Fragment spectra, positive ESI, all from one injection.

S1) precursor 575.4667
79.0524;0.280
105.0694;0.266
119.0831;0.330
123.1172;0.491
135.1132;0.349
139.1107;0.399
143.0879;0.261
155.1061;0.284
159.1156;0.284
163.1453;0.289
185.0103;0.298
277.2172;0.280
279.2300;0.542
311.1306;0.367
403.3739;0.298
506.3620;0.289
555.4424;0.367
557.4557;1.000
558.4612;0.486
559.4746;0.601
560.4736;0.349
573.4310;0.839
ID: Ion formula C36H63O5+; adduct and structure open. Some main peaks are unassigned, so the spectrum may be mixed. Retention time: 663 s.

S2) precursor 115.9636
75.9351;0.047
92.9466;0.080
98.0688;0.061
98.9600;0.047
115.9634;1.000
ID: Likely inorganic or metal-containing ion. Estimated probability 0.65. Retention time: 664 s.

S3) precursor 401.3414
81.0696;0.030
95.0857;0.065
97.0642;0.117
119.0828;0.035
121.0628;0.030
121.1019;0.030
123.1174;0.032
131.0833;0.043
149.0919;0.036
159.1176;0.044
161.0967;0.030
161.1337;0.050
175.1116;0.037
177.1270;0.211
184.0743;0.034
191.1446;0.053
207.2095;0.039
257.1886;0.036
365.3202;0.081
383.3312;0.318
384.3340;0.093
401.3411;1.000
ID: [M+H]+ of C27H44O2; best candidate, uncertain: 7-alpha-hydroxy-4-cholesten-3-one, CC(C)CCCC(C)C1CCC2C3C(O)CC4=CC(=O)CCC4(C)C3CCC12C. Likely class: Steroids and steroid derivatives. Estimated probability 0.50. Retention time: 665 s.
Possible structures for C27H44O2 [M+H]+ (probability): 0.50 7-alpha-hydroxy-4-cholesten-3-one, CC(C)CCCC(C)C1CCC2C3C(O)CC4=CC(=O)CCC4(C)C3CCC12C | 0.08 CC(C)CCCC(C)C1CC(O)C2C3CC=C4CC(=O)CCC4(C)C3CCC12C | 0.06 CC(C)CCCC(C)C1CCC2C3CC(O)C4=CC(=O)CCC4(C)C3CCC12C | 0.05 CC(C)CCCC(C)C1CCC2C3CCC4=CC(=O)CCC4(C)C3C(O)CC12C | 0.04 CC(C)CCCC(C)C1CCC2C3CCC4=CC(=O)CC(O)C4(C)C3CCC12C | 0.27 not listed
Assigned peaks: 401.3411 precursor | 383.3312 C27H43O+ loss of H2O | 365.3202 C27H41+ loss of 2 H2O | 257.1886 C18H25O+ | 207.2095 C15H27+ | 177.1270 C12H17O+ | 175.1116 C12H15O+ | 123.1174 C9H15+ | 97.0642 C6H9O+ | 95.0857 C7H11+ | 81.0696 C6H9+

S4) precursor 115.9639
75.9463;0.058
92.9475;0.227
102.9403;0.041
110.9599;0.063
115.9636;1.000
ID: Likely inorganic or metal-containing ion. Estimated probability 0.65. Retention time: 665 s.

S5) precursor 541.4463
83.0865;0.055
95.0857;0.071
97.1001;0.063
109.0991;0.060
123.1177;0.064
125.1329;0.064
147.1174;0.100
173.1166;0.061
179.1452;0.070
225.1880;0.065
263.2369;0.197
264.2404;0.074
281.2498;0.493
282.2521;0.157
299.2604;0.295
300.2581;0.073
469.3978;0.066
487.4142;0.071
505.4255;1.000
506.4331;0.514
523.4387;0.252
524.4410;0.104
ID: Ion C32H61O6+, likely [M+H]+ of C32H60O6; structure open. A better scan would help confirm this. Estimated probability 0.71. Retention time: 665 s.
Assigned peaks: 506.4331 C32H58O4+• | 505.4255 C32H57O4+ loss of 2 H2O | 487.4142 C32H55O3+ loss of 3 H2O | 263.2369 C18H31O+ | 173.1166 C9H17O3+ | 125.1329 C9H17+ | 97.1001 C7H13+ | 95.0857 C7H11+

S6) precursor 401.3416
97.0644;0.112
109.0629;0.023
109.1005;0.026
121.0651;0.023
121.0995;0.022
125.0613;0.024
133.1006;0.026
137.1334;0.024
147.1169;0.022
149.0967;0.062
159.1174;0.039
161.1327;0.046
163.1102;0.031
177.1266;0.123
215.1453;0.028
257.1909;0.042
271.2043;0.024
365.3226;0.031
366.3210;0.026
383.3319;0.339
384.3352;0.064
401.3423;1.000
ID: Ion formula C27H45O2+; adduct and structure open. A better scan would help confirm this. Retention time: 666 s.

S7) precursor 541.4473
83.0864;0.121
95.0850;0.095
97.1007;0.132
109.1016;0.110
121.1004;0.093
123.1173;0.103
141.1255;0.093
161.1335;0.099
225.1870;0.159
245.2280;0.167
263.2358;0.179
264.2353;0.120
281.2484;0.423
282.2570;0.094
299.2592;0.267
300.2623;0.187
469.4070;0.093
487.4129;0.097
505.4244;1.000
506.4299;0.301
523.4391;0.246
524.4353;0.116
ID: Best ion formula, uncertain: C32H61O6+. A better scan would help confirm this. Retention time: 666 s.

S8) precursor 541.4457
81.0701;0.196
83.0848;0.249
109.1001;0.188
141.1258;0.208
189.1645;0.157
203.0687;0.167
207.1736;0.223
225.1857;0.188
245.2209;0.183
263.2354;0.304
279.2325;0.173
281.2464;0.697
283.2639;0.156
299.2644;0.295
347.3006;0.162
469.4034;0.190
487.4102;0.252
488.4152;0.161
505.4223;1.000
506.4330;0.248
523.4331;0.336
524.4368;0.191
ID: Ion C32H61O6+, likely [M+H]+ of C32H60O6; structure open. Estimated probability 0.72. Retention time: 667 s.
Assigned peaks: 523.4331 C32H59O5+ loss of H2O | 506.4330 C32H58O4+• | 505.4223 C32H57O4+ loss of 2 H2O | 469.4034 C32H53O2+ loss of H8O4 | 281.2464 C18H33O2+ | 263.2354 C18H31O+ | 207.1736 C14H23O+ | 109.1001 C8H13+ | 83.0848 C6H11+ | 81.0701 C6H9+

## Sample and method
Organism: Homo sapiens
Acquired on: maXis 4G
Preparation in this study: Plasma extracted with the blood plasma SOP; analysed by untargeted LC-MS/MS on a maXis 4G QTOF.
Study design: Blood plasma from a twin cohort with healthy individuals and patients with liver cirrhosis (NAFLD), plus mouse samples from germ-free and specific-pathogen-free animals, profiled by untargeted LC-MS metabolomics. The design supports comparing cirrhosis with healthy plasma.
Material: blood plasma
Clinical group: healthy
Project: Nobel twin study blood plasma
